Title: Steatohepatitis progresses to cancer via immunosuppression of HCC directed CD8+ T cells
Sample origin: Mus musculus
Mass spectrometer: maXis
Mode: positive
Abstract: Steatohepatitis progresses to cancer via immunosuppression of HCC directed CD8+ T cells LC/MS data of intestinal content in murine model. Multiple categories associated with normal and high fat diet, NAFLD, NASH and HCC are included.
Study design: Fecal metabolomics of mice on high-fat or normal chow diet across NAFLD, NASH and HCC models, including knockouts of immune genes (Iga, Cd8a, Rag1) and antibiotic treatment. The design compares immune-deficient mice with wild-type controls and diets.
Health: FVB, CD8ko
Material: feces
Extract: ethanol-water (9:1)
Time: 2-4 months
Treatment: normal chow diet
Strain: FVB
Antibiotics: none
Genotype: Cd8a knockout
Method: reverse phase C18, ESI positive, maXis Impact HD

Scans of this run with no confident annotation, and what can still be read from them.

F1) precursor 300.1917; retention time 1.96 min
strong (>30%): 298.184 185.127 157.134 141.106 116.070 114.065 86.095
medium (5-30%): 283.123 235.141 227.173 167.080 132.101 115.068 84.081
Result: Low-mass fragments fit 116.070 C5H10NO2+, 84.081 C5H10N+. Formula: undetermined. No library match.

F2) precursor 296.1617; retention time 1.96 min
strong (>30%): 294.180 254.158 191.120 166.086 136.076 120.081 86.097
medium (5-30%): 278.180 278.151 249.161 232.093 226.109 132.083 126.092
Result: Precursor loses H2O to 278.151. Formula candidates: C14H22N3O4+, score 0.68. The first would be C14H21N3O4 as [M+H]+. Under C14H22N3O4+: assigned ions: 278.151 C14H20N3O3+, 226.109 C11H16NO4+, 191.120 C11H15N2O+, 166.086 C9H12NO2+, 136.076 C8H10NO+, 126.092 C7H12NO+, 120.081 C8H10N+, 86.097 C5H12N+. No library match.

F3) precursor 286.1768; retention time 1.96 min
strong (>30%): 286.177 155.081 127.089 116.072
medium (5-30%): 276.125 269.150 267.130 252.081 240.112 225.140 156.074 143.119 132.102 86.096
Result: Ion C13H24N3O4+, likely [M+H]+ of C13H23N3O4; structure open. Confidence 0.80.
Assigned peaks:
m/z 86.096 C5H12N+
m/z 116.072 C5H10NO2+ (C8H14N2O2 lost)
m/z 132.102 C6H14NO2+ (C7H10N2O2 lost)
m/z 143.119 C7H15N2O+ (C6H9NO3 lost)
m/z 155.081 C7H11N2O2+ (C6H13NO2 lost)
m/z 240.112 C11H16N2O4+•
m/z 269.150 C13H21N2O4+ (NH3 lost)
m/z 286.177 C13H24N3O4+ (precursor)
Possible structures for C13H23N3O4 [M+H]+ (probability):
CC(C)CC(N)C(=O)NCC(=O)N1CCCC1C(=O)O (19%)
Ile-Gly-Pro, CCC(C)C(N)C(=O)NCC(=O)N1CCCC1C(=O)O (7%)
Gly-Ile-Pro, CCC(C)C(NC(=O)CN)C(=O)N1CCCC1C(=O)O (7%)
Gly-Leu-Pro, CC(C)CC(NC(=O)CN)C(=O)N1CCCC1C(=O)O (6%)
CCC(C)C(NC(=O)N1CCCC(C(N)=O)C1)C(=O)O (4%)
none of these (57%)

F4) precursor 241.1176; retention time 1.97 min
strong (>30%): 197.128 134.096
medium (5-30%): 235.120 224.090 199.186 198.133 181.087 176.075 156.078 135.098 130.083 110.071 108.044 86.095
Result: Precursor loses CO2 to 197.128. Formula candidates: C11H17N2O4+, score 0.69. The first would be C11H16N2O4 as [M+H]+. Under C11H17N2O4+: fragments: 197.128 C10H17N2O2+, 181.087 C10H13O3+, 134.096 C9H12N+, 108.044 C6H6NO+. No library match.

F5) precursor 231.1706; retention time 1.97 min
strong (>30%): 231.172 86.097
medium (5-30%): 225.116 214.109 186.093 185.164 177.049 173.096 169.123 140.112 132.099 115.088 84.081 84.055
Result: Ion C11H23N2O3+, likely [M+H]+ of C11H22N2O3; structure open. Likely class: Carboxylic acids and derivatives. Confidence 0.88.
Assigned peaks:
m/z 84.081 C5H10N+ (C6H13NO3 lost)
m/z 86.097 C5H12N+ (C6H11NO3 lost)
m/z 169.123 C10H17O2+ (CH6N2O lost)
m/z 185.164 C10H21N2O+ (CH2O2 lost)
m/z 231.172 C11H23N2O3+ (precursor)

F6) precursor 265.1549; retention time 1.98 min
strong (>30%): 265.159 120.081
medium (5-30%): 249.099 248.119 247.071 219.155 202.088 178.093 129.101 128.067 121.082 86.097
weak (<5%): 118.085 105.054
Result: Low-mass fragments fit 120.081 C8H10N+, 86.097 C5H12N+. Formula candidates: C14H21N2O3+, score 0.25. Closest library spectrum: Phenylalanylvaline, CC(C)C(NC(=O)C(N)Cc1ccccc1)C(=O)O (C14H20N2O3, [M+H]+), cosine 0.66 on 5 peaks; too weak to name it.

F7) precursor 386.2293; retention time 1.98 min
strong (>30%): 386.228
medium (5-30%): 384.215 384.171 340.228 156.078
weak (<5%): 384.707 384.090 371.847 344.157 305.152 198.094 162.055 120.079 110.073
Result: Tentative composition C18H32N3O6+. A better scan would help confirm this.

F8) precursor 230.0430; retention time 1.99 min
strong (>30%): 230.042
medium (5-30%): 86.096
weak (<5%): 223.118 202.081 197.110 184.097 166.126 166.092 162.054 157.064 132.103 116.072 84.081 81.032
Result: Composition C10H9NNaO4+; not identified further. Another ion of the same compound would help confirm this.

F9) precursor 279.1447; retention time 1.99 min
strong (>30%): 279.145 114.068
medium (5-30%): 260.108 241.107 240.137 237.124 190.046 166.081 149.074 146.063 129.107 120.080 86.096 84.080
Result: Tentative composition C13H19N4O3+. A better scan would help confirm this. Confidence 0.85.
Assigned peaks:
m/z 86.096 C5H12N+ (C8H7N3O3 lost)
m/z 120.080 C8H10N+ (C5H9N3O3 lost)
m/z 237.124 C12H17N2O3+ (CH2N2 lost)
m/z 279.145 C13H19N4O3+ (precursor)

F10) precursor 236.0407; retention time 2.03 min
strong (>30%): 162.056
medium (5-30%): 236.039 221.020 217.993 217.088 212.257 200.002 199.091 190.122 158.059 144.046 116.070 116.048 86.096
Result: Low-mass fragments fit 116.070 C5H10NO2+. Formula: undetermined. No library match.

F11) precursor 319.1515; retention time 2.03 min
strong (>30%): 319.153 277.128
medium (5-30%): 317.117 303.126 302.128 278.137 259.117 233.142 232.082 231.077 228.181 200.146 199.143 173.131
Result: Tentative composition C14H19N6O3+. A better scan would help confirm this.

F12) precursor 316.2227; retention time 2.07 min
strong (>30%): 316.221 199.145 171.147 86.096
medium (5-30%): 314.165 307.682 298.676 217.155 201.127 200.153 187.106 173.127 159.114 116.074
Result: Ion C15H30N3O4+, likely [M+H]+ of C15H29N3O4; structure open. A better scan would help confirm this. Confidence 0.73.
Assigned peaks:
m/z 86.096 C5H12N+
m/z 159.114 C7H15N2O2+ (C8H15NO2 lost)
m/z 199.145 C10H19N2O2+ (C5H11NO2 lost)
m/z 217.155 C10H21N2O3+ (C5H9NO lost)
m/z 316.221 C15H30N3O4+ (precursor)

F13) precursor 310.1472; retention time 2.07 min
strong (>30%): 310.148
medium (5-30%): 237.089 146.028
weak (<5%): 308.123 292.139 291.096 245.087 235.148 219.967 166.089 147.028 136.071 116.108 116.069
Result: Low-mass fragments fit 116.108 C6H14NO+. Formula candidates: C16H24NO3S+, score 0.43. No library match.

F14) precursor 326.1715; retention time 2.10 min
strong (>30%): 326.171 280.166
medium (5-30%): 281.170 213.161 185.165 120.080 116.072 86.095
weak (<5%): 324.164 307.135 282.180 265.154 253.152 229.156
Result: Tentative composition C15H24N3O5+. A better scan would help confirm this. Confidence 0.89.
Assigned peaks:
m/z 86.095 C5H12N+
m/z 116.072 C5H10NO2+
m/z 120.080 C8H10N+
m/z 185.165 C10H21N2O+ (C5H3NO4 lost)
m/z 213.161 C11H21N2O2+ (C4H3NO3 lost)
m/z 229.156 C11H21N2O3+ (C4H3NO2 lost)
m/z 265.154 C14H21N2O3+ (CH3NO2 lost)
m/z 280.166 C14H22N3O3+ (CH2O2 lost)
m/z 282.180 C14H24N3O3+ (CO2 lost)
m/z 326.171 C15H24N3O5+ (precursor)

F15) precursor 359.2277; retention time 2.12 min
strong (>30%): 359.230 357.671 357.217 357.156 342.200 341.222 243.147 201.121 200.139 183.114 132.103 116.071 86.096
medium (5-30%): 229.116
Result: Composition C16H31N4O5+; not identified further. A better scan would help confirm this.

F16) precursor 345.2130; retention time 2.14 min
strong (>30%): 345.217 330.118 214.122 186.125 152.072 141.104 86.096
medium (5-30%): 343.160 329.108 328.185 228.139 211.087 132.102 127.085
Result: Precursor loses NH3 to 328.185. Low-mass fragments fit 152.072 C8H10NO2+, 86.096 C5H12N+. Formula: undetermined. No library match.

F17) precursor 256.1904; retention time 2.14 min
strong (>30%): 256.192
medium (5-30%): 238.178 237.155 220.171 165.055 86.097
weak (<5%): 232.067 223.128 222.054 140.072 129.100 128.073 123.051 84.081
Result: Ion C14H26NO3+, likely [M+H]+ of C14H25NO3; structure open.

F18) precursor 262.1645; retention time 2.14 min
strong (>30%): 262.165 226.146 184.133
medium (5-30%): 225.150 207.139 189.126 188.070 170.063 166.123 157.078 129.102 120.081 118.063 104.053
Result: Tentative composition C12H24NO5+. A better scan would help confirm this.

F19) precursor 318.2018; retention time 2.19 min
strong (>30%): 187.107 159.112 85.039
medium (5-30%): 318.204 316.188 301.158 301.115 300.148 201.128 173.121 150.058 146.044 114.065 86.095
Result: Ion C14H28N3O5+, likely [M+H]+ of C14H27N3O5; structure open. A better scan would help confirm this. Confidence 0.91.
Assigned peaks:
m/z 85.039 C3H5N2O+
m/z 114.065 C4H8N3O+
m/z 146.044 C5H8NO4+ (C9H20N2O lost)
m/z 159.112 C7H15N2O2+ (C7H13NO3 lost)
m/z 173.121 C12H15N+•
m/z 187.107 C8H15N2O3+ (C6H13NO2 lost)
m/z 201.128 C12H15N3+•
m/z 318.204 C14H28N3O5+ (precursor)

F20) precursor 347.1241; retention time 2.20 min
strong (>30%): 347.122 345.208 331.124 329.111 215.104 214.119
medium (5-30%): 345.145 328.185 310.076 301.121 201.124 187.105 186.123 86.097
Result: Tentative composition C17H19N2O6+.

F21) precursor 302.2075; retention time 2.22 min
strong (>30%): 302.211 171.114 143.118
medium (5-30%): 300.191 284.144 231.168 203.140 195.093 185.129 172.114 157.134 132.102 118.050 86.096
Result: Tentative composition C14H28N3O4+. Confidence 0.67.
Assigned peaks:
m/z 86.096 C5H12N+
m/z 118.050 C4H8NO3+ (C10H20N2O lost)
m/z 132.102 C6H14NO2+ (C8H14N2O2 lost)
m/z 143.118 C7H15N2O+ (C7H13NO3 lost)
m/z 157.134 C8H17N2O+ (C6H11NO3 lost)
m/z 171.114 C8H15N2O2+ (C6H13NO2 lost)
m/z 172.114 C12H14N+ (C2H14N2O4 lost)
m/z 185.129 C9H17N2O2+ (C5H11NO2 lost)
m/z 203.140 C9H19N2O3+ (C5H9NO lost)
m/z 302.211 C14H28N3O4+ (precursor)
Possible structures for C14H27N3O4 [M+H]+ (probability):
Ala-Val-Leu, CC(C)CC(NC(=O)C(NC(=O)C(C)N)C(C)C)C(=O)O (15%)
Gly-Ile-Ile, CCC(C)C(NC(=O)C(NC(=O)CN)C(C)CC)C(=O)O (9%)
Gly-Leu-Ile, CCC(C)C(NC(=O)C(CC(C)C)NC(=O)CN)C(=O)O (7%)
Gly-Leu-Leu, CC(C)CC(NC(=O)C(CC(C)C)NC(=O)CN)C(=O)O (6%)
Gly-Ile-Leu, CCC(C)C(NC(=O)CN)C(=O)NC(CC(C)C)C(=O)O (6%)
none of these (57%)

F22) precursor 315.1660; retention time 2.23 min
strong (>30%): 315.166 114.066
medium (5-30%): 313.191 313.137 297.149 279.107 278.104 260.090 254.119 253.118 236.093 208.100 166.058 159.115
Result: Formula: undetermined. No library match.

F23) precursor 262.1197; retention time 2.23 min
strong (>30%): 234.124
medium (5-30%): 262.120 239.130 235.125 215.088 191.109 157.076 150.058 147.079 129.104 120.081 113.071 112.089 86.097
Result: Tentative composition C13H16N3O3+. Confidence 0.59.
Assigned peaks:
m/z 86.097 C5H12N+ (C8H4N2O3 lost)
m/z 113.071 C5H9N2O+ (C8H7NO2 lost)
m/z 120.081 C8H10N+ (C5H6N2O3 lost)
m/z 157.076 C10H9N2+ (C3H7NO3 lost)
m/z 234.124 C12H16N3O2+ (CO lost)
m/z 262.120 C13H16N3O3+ (precursor)
Possible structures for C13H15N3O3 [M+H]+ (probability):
Imazapyr, CC(C)C1(C)NC(c2ncccc2C(=O)O)=NC1=O (34%)
none of these (66%)

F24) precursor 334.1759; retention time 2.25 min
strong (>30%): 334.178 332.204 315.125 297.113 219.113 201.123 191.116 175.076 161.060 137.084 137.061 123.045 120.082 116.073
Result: Tentatively Ala-Pro-Phe, CC(N)C(=O)N1CCCC1C(=O)NC(Cc1ccccc1)C(=O)O or a related isomer (C17H23N3O4, [M+H]+). A better scan would help confirm this. Confidence 0.64.
Assigned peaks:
m/z 120.082 C8H10N+
m/z 123.045 C7H7O2+
m/z 137.061 C8H9O2+ (C9H15N3O2 lost)
m/z 137.084 C8H11NO+•
m/z 161.060 C10H9O2+ (C7H15N3O2 lost)
m/z 175.076 C11H11O2+ (C6H13N3O2 lost)
m/z 201.123 C9H17N2O3+ (C8H7NO lost)
m/z 219.113 C12H15N2O2+ (C5H9NO2 lost)
m/z 334.178 C17H24N3O4+ (precursor)
Possible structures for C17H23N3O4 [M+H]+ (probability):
Ala-Pro-Phe, CC(N)C(=O)N1CCCC1C(=O)NC(Cc1ccccc1)C(=O)O (64%)
none of these (36%)

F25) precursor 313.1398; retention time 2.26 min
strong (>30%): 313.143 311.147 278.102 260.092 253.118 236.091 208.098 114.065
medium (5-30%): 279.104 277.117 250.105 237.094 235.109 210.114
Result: Precursor loses H2O + NH3 to 278.102, C2H4O2 to 253.118. Formula candidates: C14H21N2O6+, score 0.85. The first would be C14H20N2O6 as [M+H]+. Under C14H21N2O6+: peaks explained: 278.102 C14H16NO5+, 277.117 C14H17N2O4+, 260.092 C14H14NO4+, 253.118 C12H17N2O4+, 236.091 C12H14NO4+, 235.109 C12H15N2O3+, 210.114 C11H16NO3+, 208.098 C11H14NO3+. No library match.

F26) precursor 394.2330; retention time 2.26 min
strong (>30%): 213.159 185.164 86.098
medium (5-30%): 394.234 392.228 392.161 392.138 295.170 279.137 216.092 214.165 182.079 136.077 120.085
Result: Tentative composition C20H32N3O5+. Confidence 0.58.
Assigned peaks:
m/z 86.098 C5H12N+
m/z 136.077 C8H10NO+
m/z 213.159 C11H21N2O2+ (C9H11NO3 lost)
m/z 216.092 C17H12+•
m/z 295.170 C18H21N3O+•
m/z 394.234 C20H32N3O5+ (precursor)
Possible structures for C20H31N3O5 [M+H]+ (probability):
Ile-Val-Tyr, CCC(C)C(N)C(=O)NC(C(=O)NC(Cc1ccc(O)cc1)C(=O)O)C(C)C (14%)
Val-Ile-Tyr, CCC(C)C(NC(=O)C(N)C(C)C)C(=O)NC(Cc1ccc(O)cc1)C(=O)O (9%)
Leu-Val-Tyr, CC(C)CC(N)C(=O)NC(C(=O)NC(Cc1ccc(O)cc1)C(=O)O)C(C)C (8%)
Val-Leu-Tyr, CC(C)CC(NC(=O)C(N)C(C)C)C(=O)NC(Cc1ccc(O)cc1)C(=O)O (5%)
CCCC(N)C(=O)NC(CC(C)C)C(=O)NC(Cc1ccc(O)cc1)C(=O)O (in silico) (3%)
none of these (61%)

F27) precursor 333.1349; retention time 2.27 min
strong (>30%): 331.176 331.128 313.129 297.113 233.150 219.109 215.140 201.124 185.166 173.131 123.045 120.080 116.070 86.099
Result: Precursor loses HF to 313.129, 2 H2O to 297.113. Low-mass fragments fit 123.045 C7H7O2+, 116.070 C5H10NO2+. Formula: undetermined. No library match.

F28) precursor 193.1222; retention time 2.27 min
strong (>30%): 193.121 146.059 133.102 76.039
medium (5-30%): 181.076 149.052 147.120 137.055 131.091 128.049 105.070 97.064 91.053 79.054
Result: Precursor loses C2H4O2 to 133.102. Low-mass fragments fit 133.102 C10H13+. Formula: undetermined. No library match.

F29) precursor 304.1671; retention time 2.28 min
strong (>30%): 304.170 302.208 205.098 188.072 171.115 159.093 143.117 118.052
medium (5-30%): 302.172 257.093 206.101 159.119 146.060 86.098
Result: Formula: undetermined. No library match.
